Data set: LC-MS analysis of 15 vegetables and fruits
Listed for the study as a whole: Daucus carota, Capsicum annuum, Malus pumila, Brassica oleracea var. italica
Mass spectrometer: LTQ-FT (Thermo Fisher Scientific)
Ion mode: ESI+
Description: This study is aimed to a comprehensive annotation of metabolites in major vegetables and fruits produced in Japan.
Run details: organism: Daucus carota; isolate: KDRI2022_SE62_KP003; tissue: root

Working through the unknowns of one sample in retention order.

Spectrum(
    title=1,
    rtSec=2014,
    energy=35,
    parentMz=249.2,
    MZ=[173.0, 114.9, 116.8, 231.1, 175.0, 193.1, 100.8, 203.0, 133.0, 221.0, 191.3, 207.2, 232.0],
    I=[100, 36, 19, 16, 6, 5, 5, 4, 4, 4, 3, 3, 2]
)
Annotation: Best ion formula, uncertain: C13H29O4+. The call may need more than this one scan.

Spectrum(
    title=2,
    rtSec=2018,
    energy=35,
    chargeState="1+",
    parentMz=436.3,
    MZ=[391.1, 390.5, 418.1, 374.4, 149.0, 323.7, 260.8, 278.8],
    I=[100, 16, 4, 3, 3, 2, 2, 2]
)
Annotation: Best ion formula, uncertain: C26H46NO4+. The call may need more than this one scan.

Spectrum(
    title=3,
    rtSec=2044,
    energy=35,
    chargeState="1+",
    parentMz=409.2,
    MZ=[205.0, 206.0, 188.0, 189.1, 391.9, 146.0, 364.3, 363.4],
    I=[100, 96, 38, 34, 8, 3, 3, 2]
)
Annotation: Best ion formula, uncertain: C22H25N4O4+. The call may need more than this one scan. (p = 0.84).
Structure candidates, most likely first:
30% Tryptophan, NC(Cc1c[nH]c2ccccc12)C(=O)O as [2M+H]+
4% NCC(=O)NC(Cc1ccccc1)C(=O)NC(Cc1c[nH]c2ccccc12)C(=O)O as [M+H]+
3% NC(Cc1ccccc1)C(=O)NCC(=O)NC(Cc1c[nH]c2ccccc12)C(=O)O as [M+H]+
63% other

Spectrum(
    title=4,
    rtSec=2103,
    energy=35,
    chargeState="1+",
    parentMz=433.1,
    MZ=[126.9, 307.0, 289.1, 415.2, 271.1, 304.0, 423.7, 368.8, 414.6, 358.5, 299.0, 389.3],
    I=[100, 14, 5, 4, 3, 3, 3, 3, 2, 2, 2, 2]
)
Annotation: Best ion formula, uncertain: C18H25O12+. The call may need more than this one scan.

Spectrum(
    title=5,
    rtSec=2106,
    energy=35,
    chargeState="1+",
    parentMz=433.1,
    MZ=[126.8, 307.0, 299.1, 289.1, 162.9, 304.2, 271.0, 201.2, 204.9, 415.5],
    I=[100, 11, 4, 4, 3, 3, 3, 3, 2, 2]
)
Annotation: Best ion formula, uncertain: C18H25O12+. The call may need more than this one scan.

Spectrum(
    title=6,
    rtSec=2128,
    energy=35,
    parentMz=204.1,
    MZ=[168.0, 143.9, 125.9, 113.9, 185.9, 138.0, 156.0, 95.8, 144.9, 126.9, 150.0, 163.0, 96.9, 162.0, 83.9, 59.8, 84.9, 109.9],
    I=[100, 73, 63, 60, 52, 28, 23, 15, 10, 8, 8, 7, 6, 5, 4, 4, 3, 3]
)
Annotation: Best ion formula, uncertain: C8H14NO5+. The call may need more than this one scan.

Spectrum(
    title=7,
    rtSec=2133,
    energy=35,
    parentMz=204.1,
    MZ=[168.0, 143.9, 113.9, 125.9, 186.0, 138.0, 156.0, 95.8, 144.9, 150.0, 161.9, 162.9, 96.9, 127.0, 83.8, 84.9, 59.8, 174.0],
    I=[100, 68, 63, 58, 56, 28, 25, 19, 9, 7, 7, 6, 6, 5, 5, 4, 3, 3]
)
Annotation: Best ion formula, uncertain: C8H14NO5+. The call may need more than this one scan.

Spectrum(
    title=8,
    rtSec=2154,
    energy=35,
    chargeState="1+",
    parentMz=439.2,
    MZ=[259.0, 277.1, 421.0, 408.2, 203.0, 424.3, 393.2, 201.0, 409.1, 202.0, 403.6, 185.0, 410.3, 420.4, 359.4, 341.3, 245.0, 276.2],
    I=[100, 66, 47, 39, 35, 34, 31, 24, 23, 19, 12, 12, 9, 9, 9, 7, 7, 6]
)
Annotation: Best ion formula, uncertain: C21H27O10+. The call may need more than this one scan.

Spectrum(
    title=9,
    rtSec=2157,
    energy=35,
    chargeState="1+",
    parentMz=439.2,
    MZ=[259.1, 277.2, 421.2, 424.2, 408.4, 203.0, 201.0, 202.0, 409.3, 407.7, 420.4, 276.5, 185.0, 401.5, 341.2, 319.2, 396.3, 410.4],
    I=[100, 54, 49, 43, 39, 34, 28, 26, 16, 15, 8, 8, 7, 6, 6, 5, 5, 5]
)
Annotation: Best ion formula, uncertain: C21H27O10+. The call may need more than this one scan.

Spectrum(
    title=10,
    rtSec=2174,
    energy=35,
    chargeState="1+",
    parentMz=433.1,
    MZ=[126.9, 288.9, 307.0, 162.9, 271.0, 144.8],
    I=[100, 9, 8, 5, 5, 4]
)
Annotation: Best ion formula, uncertain: C18H25O12+. The call may need more than this one scan.

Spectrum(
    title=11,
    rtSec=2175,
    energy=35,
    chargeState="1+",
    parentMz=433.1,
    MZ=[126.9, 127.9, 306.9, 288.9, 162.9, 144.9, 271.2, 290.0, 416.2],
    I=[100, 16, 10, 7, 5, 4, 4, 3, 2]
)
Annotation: Best ion formula, uncertain: C18H25O12+. The call may need more than this one scan.

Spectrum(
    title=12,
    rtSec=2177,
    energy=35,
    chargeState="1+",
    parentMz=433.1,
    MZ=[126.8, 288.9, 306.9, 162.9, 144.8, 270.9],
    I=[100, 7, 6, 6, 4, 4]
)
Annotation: Best ion formula, uncertain: C18H25O12+. The call may need more than this one scan.

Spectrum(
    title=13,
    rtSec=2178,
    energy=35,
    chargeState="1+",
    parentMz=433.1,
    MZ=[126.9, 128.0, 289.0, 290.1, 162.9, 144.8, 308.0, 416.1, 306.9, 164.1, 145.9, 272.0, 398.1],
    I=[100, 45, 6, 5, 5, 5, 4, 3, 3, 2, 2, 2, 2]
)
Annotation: Best ion formula, uncertain: C18H25O12+. The call may need more than this one scan.

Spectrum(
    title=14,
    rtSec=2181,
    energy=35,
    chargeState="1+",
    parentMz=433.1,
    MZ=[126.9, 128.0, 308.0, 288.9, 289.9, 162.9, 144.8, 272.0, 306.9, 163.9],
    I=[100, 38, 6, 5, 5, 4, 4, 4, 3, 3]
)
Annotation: Best ion formula, uncertain: C18H25O12+. The call may need more than this one scan.

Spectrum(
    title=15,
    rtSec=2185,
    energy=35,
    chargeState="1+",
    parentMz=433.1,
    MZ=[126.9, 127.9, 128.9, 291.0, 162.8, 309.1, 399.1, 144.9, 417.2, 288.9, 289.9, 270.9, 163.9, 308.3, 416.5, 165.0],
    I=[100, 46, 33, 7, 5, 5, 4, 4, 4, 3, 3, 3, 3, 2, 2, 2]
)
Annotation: Best ion formula, uncertain: C18H25O12+. The call may need more than this one scan.
